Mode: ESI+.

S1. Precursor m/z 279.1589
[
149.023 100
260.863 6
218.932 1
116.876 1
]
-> C16H23O4+; most likely C16H22O4 as [M+H]+. No structure assigned. Class: Benzene and substituted derivatives. Elutes at 280 s.
Peak formulas, by exact mass: 149.023: C8H5O3+ (C8H18O lost)
Structure candidates for C16H22O4 [M+H]+, most likely first: Octyl hydrogen phthalate, CCCCCCCCOC(=O)c1ccccc1C(=O)O (0.25); Diisobutyl phthalate, CC(C)COC(=O)c1ccccc1C(=O)OCC(C)C (0.06); Dibutyl phthalate, CCCCOC(=O)c1ccccc1C(=O)OCCCC (0.06); other (0.63)

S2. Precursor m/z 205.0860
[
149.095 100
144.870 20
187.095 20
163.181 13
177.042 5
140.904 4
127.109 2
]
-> Best ion formula, uncertain: C12H13O3+. A better scan would help confirm this. Some main peaks are unassigned, so the spectrum may be mixed. Elutes at 276 s.

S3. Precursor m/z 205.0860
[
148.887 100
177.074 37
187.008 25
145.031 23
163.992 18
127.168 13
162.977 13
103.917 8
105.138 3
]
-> Best ion formula, uncertain: C12H13O3+. A better scan would help confirm this. Some main peaks are unassigned, so the spectrum may be mixed. Elutes at 238 s.

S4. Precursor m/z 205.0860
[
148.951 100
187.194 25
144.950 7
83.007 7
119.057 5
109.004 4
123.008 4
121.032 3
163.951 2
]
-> Best ion formula, uncertain: C12H13O3+. A better scan would help confirm this. Some main peaks are unassigned, so the spectrum may be mixed. Elutes at 263 s.

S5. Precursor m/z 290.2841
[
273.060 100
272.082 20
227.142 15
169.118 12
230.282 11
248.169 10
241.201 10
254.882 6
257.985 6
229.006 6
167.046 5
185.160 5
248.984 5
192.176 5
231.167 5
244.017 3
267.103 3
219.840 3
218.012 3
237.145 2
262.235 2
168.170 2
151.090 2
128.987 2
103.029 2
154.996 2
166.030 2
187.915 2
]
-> Best ion formula, uncertain: C20H36N+. Some main peaks are unassigned, so the spectrum may be mixed. Elutes at 266 s.

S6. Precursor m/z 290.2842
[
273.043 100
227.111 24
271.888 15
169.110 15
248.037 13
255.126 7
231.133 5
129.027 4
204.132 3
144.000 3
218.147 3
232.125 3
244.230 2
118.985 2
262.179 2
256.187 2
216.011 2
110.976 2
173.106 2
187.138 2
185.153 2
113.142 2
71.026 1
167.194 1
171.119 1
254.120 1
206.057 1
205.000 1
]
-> Best ion formula, uncertain: C20H36N+. Some main peaks are unassigned, so the spectrum may be mixed. Elutes at 278 s.

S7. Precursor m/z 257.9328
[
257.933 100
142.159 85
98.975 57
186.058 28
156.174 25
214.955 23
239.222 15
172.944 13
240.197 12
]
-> Not annotated. Elutes at 229 s.

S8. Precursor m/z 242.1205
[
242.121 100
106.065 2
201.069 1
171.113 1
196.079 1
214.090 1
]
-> Best ion formula, uncertain: C12H20NO2S+. This spectrum alone may not be enough to confirm it. Elutes at 246 s.
Peak formulas, by exact mass: 242.121: C12H20NO2S+ (precursor); 214.090: C10H16NO2S+ (C2H4 lost); 196.079: C10H14NOS+ (C2H6O lost); 106.065: C7H8N+ (C5H12O2S lost)

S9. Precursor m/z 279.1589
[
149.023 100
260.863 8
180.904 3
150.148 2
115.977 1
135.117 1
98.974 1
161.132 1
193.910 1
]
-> C16H23O4+; most likely C16H22O4 as [M+H]+. No structure assigned. Class: Benzene and substituted derivatives. Elutes at 243 s.
Peak formulas, by exact mass: 149.023: C8H5O3+ (C8H18O lost)
Structure candidates for C16H22O4 [M+H]+, most likely first: Dibutyl phthalate, CCCCOC(=O)c1ccccc1C(=O)OCCCC (0.30); MEHP, CCCCC(CC)COC(=O)c1ccccc1C(=O)O (0.11); Diisobutyl phthalate, CC(C)COC(=O)c1ccccc1C(=O)OCC(C)C (0.10); Octyl hydrogen phthalate, CCCCCCCCOC(=O)c1ccccc1C(=O)O (0.06); other (0.43)

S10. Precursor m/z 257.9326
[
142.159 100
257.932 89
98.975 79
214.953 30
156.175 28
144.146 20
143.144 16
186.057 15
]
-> Unassigned. Elutes at 254 s.

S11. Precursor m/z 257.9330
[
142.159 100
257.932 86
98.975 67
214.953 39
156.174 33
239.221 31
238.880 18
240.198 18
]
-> Not annotated. Elutes at 241 s.

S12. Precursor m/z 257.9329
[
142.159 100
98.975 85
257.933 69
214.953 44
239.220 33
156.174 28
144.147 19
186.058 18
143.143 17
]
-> No confident match or formula. Elutes at 284 s.

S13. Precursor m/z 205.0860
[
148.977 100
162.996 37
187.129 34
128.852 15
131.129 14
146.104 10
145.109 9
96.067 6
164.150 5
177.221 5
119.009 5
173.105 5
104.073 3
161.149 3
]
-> Best ion formula, uncertain: C12H13O3+. A better scan would help confirm this. Some main peaks are unassigned, so the spectrum may be mixed. Elutes at 226 s.

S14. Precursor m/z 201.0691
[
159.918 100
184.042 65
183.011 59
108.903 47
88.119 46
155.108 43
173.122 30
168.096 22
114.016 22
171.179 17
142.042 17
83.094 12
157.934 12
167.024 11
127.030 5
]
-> Neutral losses: NH3 to 184.042. Elutes at 252 s.

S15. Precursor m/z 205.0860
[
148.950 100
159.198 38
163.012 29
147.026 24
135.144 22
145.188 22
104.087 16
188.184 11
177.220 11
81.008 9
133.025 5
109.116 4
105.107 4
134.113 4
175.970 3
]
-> Best ion formula, uncertain: C12H13O3+. A better scan would help confirm this. Some main peaks are unassigned, so the spectrum may be mixed. Elutes at 251 s.

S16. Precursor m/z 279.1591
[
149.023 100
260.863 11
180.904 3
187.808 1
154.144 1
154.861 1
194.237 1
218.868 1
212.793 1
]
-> C16H23O4+; most likely C16H22O4 as [M+H]+. No structure assigned. Class: Benzene and substituted derivatives. Elutes at 256 s.
Peak formulas, by exact mass: 149.023: C8H5O3+ (C8H18O lost)
Structure candidates for C16H22O4 [M+H]+, most likely first: Dibutyl phthalate, CCCCOC(=O)c1ccccc1C(=O)OCCCC (0.30); MEHP, CCCCC(CC)COC(=O)c1ccccc1C(=O)O (0.11); Diisobutyl phthalate, CC(C)COC(=O)c1ccccc1C(=O)OCC(C)C (0.10); Octyl hydrogen phthalate, CCCCCCCCOC(=O)c1ccccc1C(=O)O (0.06); other (0.43)

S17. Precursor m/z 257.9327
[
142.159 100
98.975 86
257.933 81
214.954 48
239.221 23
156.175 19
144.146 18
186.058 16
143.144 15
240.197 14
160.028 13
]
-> No annotation. Elutes at 272 s.

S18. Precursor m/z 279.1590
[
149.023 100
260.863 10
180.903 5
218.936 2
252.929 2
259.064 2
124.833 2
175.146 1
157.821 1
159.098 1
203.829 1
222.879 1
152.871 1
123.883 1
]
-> C16H23O4+; most likely C16H22O4 as [M+H]+. No structure assigned. Class: Benzene and substituted derivatives. Elutes at 231 s.
Peak formulas, by exact mass: 149.023: C8H5O3+ (C8H18O lost)
Structure candidates for C16H22O4 [M+H]+, most likely first: Dibutyl phthalate, CCCCOC(=O)c1ccccc1C(=O)OCCCC (0.30); MEHP, CCCCC(CC)COC(=O)c1ccccc1C(=O)O (0.11); Diisobutyl phthalate, CC(C)COC(=O)c1ccccc1C(=O)OCC(C)C (0.10); Octyl hydrogen phthalate, CCCCCCCCOC(=O)c1ccccc1C(=O)O (0.06); other (0.43)

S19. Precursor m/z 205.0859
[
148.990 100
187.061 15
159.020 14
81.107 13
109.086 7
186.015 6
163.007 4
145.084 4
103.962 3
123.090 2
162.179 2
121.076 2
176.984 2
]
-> Best ion formula, uncertain: C12H13O3+. A better scan would help confirm this. Some main peaks are unassigned, so the spectrum may be mixed. Elutes at 288 s.

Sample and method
Instrument: LTQ Velos ETD
Run type: blank
Method: LC-MS/MS lipidomics positive mode
Project: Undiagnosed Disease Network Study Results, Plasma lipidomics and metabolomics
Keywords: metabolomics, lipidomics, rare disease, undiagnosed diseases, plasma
